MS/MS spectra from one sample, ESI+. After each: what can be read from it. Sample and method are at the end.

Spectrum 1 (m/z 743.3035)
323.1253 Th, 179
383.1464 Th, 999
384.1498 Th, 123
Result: Best ion formula, uncertain: C40H48NaO12+. Retention time: 295 s.
Fragment ions: 323.1253 C18H20NaO4+; 383.1464 C20H24NaO6+

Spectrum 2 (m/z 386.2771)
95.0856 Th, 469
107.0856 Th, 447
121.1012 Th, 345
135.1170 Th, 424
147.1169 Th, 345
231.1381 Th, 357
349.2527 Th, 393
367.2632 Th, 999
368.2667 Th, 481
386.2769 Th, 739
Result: Composition C25H37O3+; not identified further. What was isolated is the M+1 isotope of that ion. Retention time: 295 s.

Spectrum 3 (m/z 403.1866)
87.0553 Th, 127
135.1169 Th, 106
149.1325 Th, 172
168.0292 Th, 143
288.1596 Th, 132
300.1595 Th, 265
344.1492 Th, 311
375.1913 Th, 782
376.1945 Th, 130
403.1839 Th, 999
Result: Precursor loses CO to 375.1913. Tentative formulas, best first: C21H27N2O6+ (score 0.67, explains 95%). Top candidate: [M+H]+ of C21H26N2O6. Under C21H27N2O6+: main product ions: 375.1913 C20H27N2O5+, 344.1492 C19H22NO5+, 300.1595 C18H22NO3+, 288.1596 C17H22NO3+, 168.0292 C7H6NO4+, 149.1325 C11H17+, 135.1169 C10H15+, 87.0553 C3H7N2O+. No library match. Retention time: 296 s.

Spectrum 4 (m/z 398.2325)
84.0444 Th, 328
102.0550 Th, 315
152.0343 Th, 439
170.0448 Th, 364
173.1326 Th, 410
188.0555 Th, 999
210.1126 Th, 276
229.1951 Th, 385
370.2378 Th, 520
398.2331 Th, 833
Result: C24H32NO4+; most likely C24H31NO4 as [M+H]+. No structure assigned. Class: Pyrrolines. Retention time: 294 s.
Fragment ions: 84.0444 C4H6NO+; 102.0550 C4H8NO2+; 152.0343 C7H6NO3+; 170.0448 C7H8NO4+; 173.1326 C13H17+; 210.1126 C11H16NO3+; 229.1951 C17H25+; 370.2378 C23H32NO3+ (CO lost); 398.2331 C24H32NO4+ (precursor)
Candidates for C24H31NO4 [M+H]+, with the chance of each: Altercrasin E, CC=CC1C=C2C=CC3CC(C)CCC3C2(C)C(=O)C12C(=O)NC(C(C)O)C2=O (15%); CC=CC=CC1C=CC2CC(C)C=CC2C1(C)C(O)=C1C(=O)NC(C(C)O)C1=O (in silico) (10%); none of these (75%)

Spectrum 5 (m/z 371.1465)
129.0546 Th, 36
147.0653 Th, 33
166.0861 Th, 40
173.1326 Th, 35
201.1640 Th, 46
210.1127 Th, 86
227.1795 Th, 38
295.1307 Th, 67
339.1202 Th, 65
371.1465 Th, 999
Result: C19H24NaO6+; most likely C19H24O6 as [M+Na]+. No structure assigned. Retention time: 296 s.
Fragment ions: 129.0546 C6H9O3+; 147.0653 C6H11O4+; 173.1326 C13H17+; 201.1640 C15H21+; 295.1307 C17H20NaO3+ (C2H4O3 lost); 339.1202 C18H20NaO5+ (CH4O lost); 371.1465 C19H24NaO6+ (precursor)

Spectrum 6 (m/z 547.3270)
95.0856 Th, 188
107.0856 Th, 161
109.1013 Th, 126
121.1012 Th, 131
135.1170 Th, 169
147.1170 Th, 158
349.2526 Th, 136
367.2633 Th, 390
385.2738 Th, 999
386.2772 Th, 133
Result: C31H47O8+; most likely C31H46O8 as [M+H]+. No structure assigned. Retention time: 295 s.
Fragment ions: 95.0856 C7H11+; 107.0856 C8H11+; 109.1013 C8H13+; 121.1012 C9H13+; 135.1170 C10H15+; 147.1170 C11H15+; 349.2526 C25H33O+; 367.2633 C25H35O2+; 385.2738 C25H37O3+

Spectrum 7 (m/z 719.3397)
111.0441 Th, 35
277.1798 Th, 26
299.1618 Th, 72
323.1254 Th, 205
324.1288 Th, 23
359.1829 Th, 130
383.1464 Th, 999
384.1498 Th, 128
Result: Tentative formulas, best first: C39H52NaO11+ (score 0.41, explains 95%). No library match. Retention time: 294 s.

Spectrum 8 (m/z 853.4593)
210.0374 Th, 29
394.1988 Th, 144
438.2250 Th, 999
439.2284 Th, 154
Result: Best ion formula, uncertain: C48H66N2NaO10+. Another ion of the same compound would help confirm this. Retention time: 296 s.
Fragment ions: 394.1988 C22H29NNaO4+; 438.2250 C24H33NNaO5+

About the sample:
Organism or sample type: Alternaria
Mass spectrometer: Q Exactive
Sample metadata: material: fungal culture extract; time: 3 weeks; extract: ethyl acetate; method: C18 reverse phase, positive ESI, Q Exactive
Dataset: Chemical and Genetic Fungal Diversity
